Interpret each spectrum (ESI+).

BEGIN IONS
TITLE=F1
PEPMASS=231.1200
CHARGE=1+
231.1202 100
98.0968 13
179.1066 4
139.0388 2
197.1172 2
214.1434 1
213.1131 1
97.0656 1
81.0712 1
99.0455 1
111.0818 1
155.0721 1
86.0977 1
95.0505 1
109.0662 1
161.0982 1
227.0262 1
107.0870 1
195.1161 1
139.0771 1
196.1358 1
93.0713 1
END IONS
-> The ion is C9H20NaO5+. Another ion of the same compound would help confirm this. tR 96 s.

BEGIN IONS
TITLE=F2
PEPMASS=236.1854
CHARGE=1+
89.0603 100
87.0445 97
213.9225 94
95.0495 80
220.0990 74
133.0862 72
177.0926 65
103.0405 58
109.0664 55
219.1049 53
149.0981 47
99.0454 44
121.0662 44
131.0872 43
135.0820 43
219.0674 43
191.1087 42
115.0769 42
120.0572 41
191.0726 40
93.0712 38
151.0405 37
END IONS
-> Tentative composition C11H26NO4+. tR 96 s.

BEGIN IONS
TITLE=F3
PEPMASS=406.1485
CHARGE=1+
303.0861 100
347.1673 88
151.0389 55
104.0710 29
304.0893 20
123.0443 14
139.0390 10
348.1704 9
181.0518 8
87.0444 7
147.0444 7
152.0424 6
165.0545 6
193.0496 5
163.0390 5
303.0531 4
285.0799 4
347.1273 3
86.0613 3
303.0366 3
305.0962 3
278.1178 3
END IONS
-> Ion C20H24NO8+, likely [M+H]+ of C20H23NO8; structure open. tR 95 s.
Candidates for C20H23NO8 [M+H]+, with the chance of each: O=C(O)CCCNCc1c(O)cc(O)c2c1OC(c1ccc(O)c(O)c1)C(O)C2 (in silico) (14%); none of these (86%)
Fragment ions: 87.0444: C4H7O2+; 104.0710: C4H10NO2+; 123.0443: C7H7O2+; 139.0390: C7H7O3+; 147.0444: C9H7O2+; 151.0389: C8H7O3+; 163.0390: C9H7O3+; 165.0545: C9H9O3+; 193.0496: C10H9O4+; 303.0861: C16H15O6+

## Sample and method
Source given for the study: environmental samples
Instrument: Q Exactive
Study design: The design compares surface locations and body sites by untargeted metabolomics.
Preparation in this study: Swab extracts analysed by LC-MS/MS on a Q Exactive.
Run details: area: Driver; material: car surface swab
Title: MS Human habitat Group 3
